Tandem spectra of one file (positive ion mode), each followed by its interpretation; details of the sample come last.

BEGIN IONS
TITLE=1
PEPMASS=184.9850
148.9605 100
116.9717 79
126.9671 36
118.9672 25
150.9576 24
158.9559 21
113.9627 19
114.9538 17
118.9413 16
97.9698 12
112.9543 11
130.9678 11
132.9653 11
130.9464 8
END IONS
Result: Reads as inorganic or metal-containing ion. RT 13.3 min.

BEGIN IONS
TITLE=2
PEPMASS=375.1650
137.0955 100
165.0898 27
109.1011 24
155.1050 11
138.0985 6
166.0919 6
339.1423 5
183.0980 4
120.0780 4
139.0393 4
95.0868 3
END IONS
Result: Peaks explained: 165.0898 C10H13O2+, 137.0955 C9H13O+. Best ion formula, uncertain: C17H27O9+. RT 3.7 min.

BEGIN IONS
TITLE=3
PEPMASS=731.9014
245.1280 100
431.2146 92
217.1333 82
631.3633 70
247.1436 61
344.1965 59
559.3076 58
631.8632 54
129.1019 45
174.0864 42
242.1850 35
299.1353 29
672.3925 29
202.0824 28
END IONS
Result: Fragments with one fitting formula: 174.0864 C6H12N3O3+. RT 4.5 min.

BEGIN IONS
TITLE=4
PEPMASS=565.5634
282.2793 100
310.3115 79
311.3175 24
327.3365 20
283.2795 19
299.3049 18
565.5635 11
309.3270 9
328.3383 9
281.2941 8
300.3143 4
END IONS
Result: [M+H]+ of C36H72N2O2; a weak lead is N-[2-(hexadecanoylamino)ethyl]octadecanamide, CCCCCCCCCCCCCCCCCC(=O)NCCNC(=O)CCCCCCCCCCCCCCC or something close to it. Class: Fatty Acyls. RT 8.9 min.
Candidates for C36H72N2O2 [M+H]+, with the chance of each: N-[2-(hexadecanoylamino)ethyl]octadecanamide, CCCCCCCCCCCCCCCCCC(=O)NCCNC(=O)CCCCCCCCCCCCCCC: 0.43; other: 0.57

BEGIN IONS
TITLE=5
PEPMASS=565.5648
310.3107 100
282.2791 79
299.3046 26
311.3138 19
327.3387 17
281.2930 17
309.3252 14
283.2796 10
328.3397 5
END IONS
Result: Fragments: 310.3107 C20H40NO+, 282.2791 C18H36NO+. [M+H]+ of C36H72N2O2; a weak lead is N-[2-(hexadecanoylamino)ethyl]octadecanamide, CCCCCCCCCCCCCCCCCC(=O)NCCNC(=O)CCCCCCCCCCCCCCC or something close to it. Class: Fatty Acyls. RT 8.8 min.
Candidates for C36H72N2O2 [M+H]+, with the chance of each: N-[2-(hexadecanoylamino)ethyl]octadecanamide, CCCCCCCCCCCCCCCCCC(=O)NCCNC(=O)CCCCCCCCCCCCCCC: 0.43; other: 0.57

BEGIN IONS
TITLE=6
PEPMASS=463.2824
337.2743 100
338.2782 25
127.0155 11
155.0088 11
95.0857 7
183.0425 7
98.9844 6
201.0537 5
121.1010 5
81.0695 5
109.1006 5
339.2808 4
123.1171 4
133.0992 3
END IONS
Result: Peaks explained: 337.2743 C21H37O3+, 127.0155 C2H8O4P+. [M+H]+ of C23H43O7P; a weak lead is CCCCCC=CCC=CCCCCCCCC(=O)OCC(O)COP(=O)(O)OCC or something close to it. Class: Glycerophospholipids. RT 7.4 min.
Candidates for C23H43O7P [M+H]+, with the chance of each: CCCCCC=CCC=CCCCCCCCC(=O)OCC(O)COP(=O)(O)OCC: 0.41; CCCCCC=CCC=CCCCCCCCC(=O)OC(CO)COP(=O)(O)OCC (in silico): 0.05; other: 0.54

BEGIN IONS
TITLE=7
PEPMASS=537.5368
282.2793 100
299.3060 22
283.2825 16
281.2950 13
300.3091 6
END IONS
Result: Peaks explained: 299.3060 C18H39N2O+, 282.2793 C18H36NO+, 281.2950 C18H37N2+. [M+H]+ of C34H68N2O2; a weak lead is N-[2-(hexadecanoylamino)ethyl]hexadecanamide, CCCCCCCCCCCCCCCC(=O)NCCNC(=O)CCCCCCCCCCCCCCC or something close to it. Class: Fatty Acyls. RT 12.0 min.
Candidates for C34H68N2O2 [M+H]+, with the chance of each: N-[2-(hexadecanoylamino)ethyl]hexadecanamide, CCCCCCCCCCCCCCCC(=O)NCCNC(=O)CCCCCCCCCCCCCCC: 0.68; other: 0.32

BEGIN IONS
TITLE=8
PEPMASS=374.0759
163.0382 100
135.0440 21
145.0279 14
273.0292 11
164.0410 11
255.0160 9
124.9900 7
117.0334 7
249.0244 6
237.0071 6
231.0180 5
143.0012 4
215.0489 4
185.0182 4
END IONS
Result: No confident match or formula. RT 2.1 min.

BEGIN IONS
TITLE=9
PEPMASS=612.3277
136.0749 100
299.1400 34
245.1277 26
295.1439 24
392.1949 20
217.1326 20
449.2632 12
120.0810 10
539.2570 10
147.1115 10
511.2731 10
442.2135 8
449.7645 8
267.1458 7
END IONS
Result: Fragments with one fitting formula: 147.1115 C6H15N2O2+, 120.0810 C8H10N+. RT 4.9 min.

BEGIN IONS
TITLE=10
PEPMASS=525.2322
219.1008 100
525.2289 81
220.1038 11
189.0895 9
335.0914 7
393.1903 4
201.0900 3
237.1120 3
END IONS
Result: Ion C24H38NaO11+, likely [M+Na]+ of C24H38O11; structure open. Class: Fatty Acyls. Another ion of the same compound would help confirm this. RT 3.9 min.

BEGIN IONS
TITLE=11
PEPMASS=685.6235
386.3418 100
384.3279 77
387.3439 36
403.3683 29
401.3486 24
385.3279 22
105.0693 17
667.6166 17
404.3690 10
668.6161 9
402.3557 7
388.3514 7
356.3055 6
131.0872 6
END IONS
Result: Fragments with one fitting formula: 105.0693 C8H9+. RT 11.1 min.

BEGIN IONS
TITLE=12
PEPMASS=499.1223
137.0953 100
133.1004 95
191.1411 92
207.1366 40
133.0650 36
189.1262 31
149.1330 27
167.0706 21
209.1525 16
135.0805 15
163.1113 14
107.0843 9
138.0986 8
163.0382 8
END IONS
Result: Best ion formula, uncertain: C25H23O11+. This scan alone may not settle the call. RT 3.9 min.
Candidates, with the chance of each: 1,4-Dicaffeoylquinic acid, O=C(C=Cc1ccc(O)c(O)c1)OC1C(O)CC(OC(=O)C=Cc2ccc(O)c(O)c2)(C(=O)O)CC1O as [M+H-H2O]+: 0.09; Isochlorogenic acid A, O=C(C=Cc1ccc(O)c(O)c1)OC1CC(O)(C(=O)O)CC(OC(=O)C=Cc2ccc(O)c(O)c2)C1O as [M+H-H2O]+: 0.07; Cynarin, O=C(C=Cc1ccc(O)c(O)c1)OC1CC(OC(=O)C=Cc2ccc(O)c(O)c2)(C(=O)O)CC(O)C1O as [M+H-H2O]+: 0.05; 3,4-di-O-caffeoylquinic acid, O=C(C=Cc1ccc(O)c(O)c1)OC1CC(O)(C(=O)O)CC(O)C1OC(=O)C=Cc1ccc(O)c(O)c1 as [M+H-H2O]+: 0.05; 3,4-Dicaffeoyl-1,5-quinolactone, O=C(C=Cc1ccc(O)c(O)c1)OC1CC2(O)CC(OC2=O)C1OC(=O)C=Cc1ccc(O)c(O)c1 as [M+H]+: 0.05; other: 0.69

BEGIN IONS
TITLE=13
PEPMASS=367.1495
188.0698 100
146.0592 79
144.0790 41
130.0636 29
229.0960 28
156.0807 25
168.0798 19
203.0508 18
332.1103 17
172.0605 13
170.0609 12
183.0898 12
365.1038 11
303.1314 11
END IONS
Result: Peaks explained: 188.0698 C11H10NO2+, 146.0592 C9H8NO+. [M+H]+ of C17H22N2O7, probably 1-beta-D-Glucopyranosyl-L-tryptophan, NC(Cc1cn(C2OC(CO)C(O)C(O)C2O)c2ccccc12)C(=O)O. Class: Nucleoside and nucleotide analogues. RT 0.9 min.
Candidates for C17H22N2O7 [M+H]+, with the chance of each: 1-beta-D-Glucopyranosyl-L-tryptophan, NC(Cc1cn(C2OC(CO)C(O)C(O)C2O)c2ccccc12)C(=O)O: 0.70; Tryptophan 2-C-mannoside, NC(Cc1c(C2OC(CO)C(O)C(O)C2O)[nH]c2ccccc12)C(=O)O: 0.09; other: 0.21

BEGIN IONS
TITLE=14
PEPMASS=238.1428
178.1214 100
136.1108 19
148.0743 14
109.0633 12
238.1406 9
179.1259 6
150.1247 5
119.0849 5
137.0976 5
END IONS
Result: Ion C13H20NO3+, likely [M+H]+ of C13H19NO3; structure open. RT 5.4 min.

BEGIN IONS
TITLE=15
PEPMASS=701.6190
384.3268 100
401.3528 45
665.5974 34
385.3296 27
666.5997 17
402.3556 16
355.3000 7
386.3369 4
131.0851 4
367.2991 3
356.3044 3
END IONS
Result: Main product ions: 665.5974 C44H77N2O2+, 401.3528 C26H45N2O+, 384.3268 C26H42NO+, 355.3000 C25H39O+. Best ion formula, uncertain: C44H81N2O4+. Class: Fatty Acyls. RT 9.5 min.
Candidates for C44H80N2O4 [M+H]+, with the chance of each: CCCCCCC(O)CCCCCCCCCCC(=O)NCc1cccc(CNC(=O)CCCCCCCCCCC(O)CCCCCC)c1: 0.28; CCCCCCC(O)CCCCCCCCCCC(=O)NCc1ccc(CNC(=O)CCCCCCCCCCC(O)CCCCCC)cc1: 0.17; CCCCCCCC(O)CCCCCCCCCC(=O)NCc1cccc(CNC(=O)CCCCCCCCCC(O)CCCCCCC)c1: 0.03; other: 0.52

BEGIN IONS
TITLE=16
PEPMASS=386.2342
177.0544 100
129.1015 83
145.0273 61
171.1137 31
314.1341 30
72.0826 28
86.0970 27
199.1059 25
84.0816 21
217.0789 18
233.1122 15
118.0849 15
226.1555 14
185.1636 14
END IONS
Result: Fragments with one fitting formula: 118.0849 C5H12NO2+, 86.0970 C5H12N+, 84.0816 C5H10N+. RT 3.2 min.

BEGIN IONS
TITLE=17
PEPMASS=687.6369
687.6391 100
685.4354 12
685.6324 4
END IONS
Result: Ion formula C42H84N2NaO3+; adduct and structure open. Another ion of the same compound would help confirm this. RT 11.3 min.

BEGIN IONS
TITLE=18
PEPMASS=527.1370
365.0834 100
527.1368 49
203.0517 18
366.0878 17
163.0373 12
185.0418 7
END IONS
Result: Fragment formulas: 203.0517 C6H12NaO6+, 185.0418 C6H10NaO5+. [M+Na]+ of C21H28O14; a weak lead is 6-Caffeoylsucrose, O=C(C=Cc1ccc(O)c(O)c1)OCC1OC(OC2(CO)OC(CO)C(O)C2O)C(O)C(O)C1O or something close to it. Class: Cinnamic acids and derivatives. RT 2.3 min.
Candidates for C21H28O14 [M+Na]+, with the chance of each: 6-Caffeoylsucrose, O=C(C=Cc1ccc(O)c(O)c1)OCC1OC(OC2(CO)OC(CO)C(O)C2O)C(O)C(O)C1O: 0.18; O=C(C=Cc1ccc(O)c(O)c1)OC1C(CO)OC(OC2(CO)OC(CO)C(O)C2O)C(O)C1O: 0.11; other: 0.71

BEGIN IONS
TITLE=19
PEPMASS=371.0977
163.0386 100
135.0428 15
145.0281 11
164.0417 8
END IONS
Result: Assigned ions: 163.0386 C9H7O3+, 145.0281 C9H5O2+, 135.0428 C8H7O2+. Ion C16H19O10+, likely [M+H]+ of C16H18O10; structure open. RT 1.5 min.
Candidates for C16H18O10 [M+H]+, with the chance of each: O=C(C=Cc1ccc(O)c(O)c1)OC1CC(O)(C(=O)O)C(O)C(O)C1O: 0.12; O=C(C=Cc1ccc(O)c(O)c1)OC1C(O)C(O)CC(O)(C(=O)O)C1O (in silico): 0.07; O=C(C=Cc1ccc(O)c(O)c1)OC1(O)CC(O)(C(=O)O)CC(O)C1O: 0.03; O=C(C=Cc1ccc(O)c(O)c1)OC1C(C(=O)O)OC(CO)C(O)C1O: 0.03; other: 0.75

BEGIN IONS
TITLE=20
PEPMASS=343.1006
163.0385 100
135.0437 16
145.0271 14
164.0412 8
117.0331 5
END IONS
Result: Fragments: 163.0385 C9H7O3+, 145.0271 C9H5O2+, 135.0437 C8H7O2+. [M+H]+ of C15H18O9; a weak lead is Caffeic acid hexoside, O=C(C=Cc1ccc(O)c(O)c1)OC1OC(CO)C(O)C(O)C1O or something close to it. Class: Cinnamic acids and derivatives. RT 2.3 min.
Candidates for C15H18O9 [M+H]+, with the chance of each: Caffeic acid hexoside, O=C(C=Cc1ccc(O)c(O)c1)OC1OC(CO)C(O)C(O)C1O: 0.60; Caffeic acid 3-glucoside, O=C(O)C=Cc1ccc(O)c(OC2OC(CO)C(O)C(O)C2O)c1: 0.04; other: 0.36

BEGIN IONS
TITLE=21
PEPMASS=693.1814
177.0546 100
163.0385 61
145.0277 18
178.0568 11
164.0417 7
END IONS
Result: Assigned ions: 177.0546 C10H9O3+, 163.0385 C9H7O3+, 145.0277 C9H5O2+. [M+H]+ of C35H32O15; a weak lead is COc1cc(C=CC(=O)OC2C(OC(=O)C=Cc3ccc(O)c(O)c3)CC(O)(C(=O)O)CC2OC(=O)C=Cc2ccc(O)c(O)c2)ccc1O or something close to it. Class: Organooxygen compounds. RT 4.6 min.
Candidates for C35H32O15 [M+H]+, with the chance of each: COc1cc(C=CC(=O)OC2C(OC(=O)C=Cc3ccc(O)c(O)c3)CC(O)(C(=O)O)CC2OC(=O)C=Cc2ccc(O)c(O)c2)ccc1O: 0.36; COc1cc(C=CC(=O)OC2CC(O)(C(=O)O)CC(OC(=O)C=Cc3ccc(O)c(O)c3)C2OC(=O)C=Cc2ccc(O)c(O)c2)ccc1O (in silico): 0.09; other: 0.55

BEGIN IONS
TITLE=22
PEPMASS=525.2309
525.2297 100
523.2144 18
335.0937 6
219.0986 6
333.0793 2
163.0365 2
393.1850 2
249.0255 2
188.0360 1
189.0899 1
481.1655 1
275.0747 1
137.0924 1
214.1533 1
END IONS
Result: Ion C24H38NaO11+, likely [M+Na]+ of C24H38O11; structure open. RT 3.9 min.

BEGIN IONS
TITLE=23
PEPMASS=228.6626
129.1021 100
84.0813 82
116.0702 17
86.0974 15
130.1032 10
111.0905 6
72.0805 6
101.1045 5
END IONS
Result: Not annotated. RT 1.1 min.

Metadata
Source given for the study: food metagenome
Acquired on: maXis
Preparation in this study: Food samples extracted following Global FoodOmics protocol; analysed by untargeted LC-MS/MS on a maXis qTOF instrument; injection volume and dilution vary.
Method: dilution 1x
Study: GFOP - subsets - Qemistree
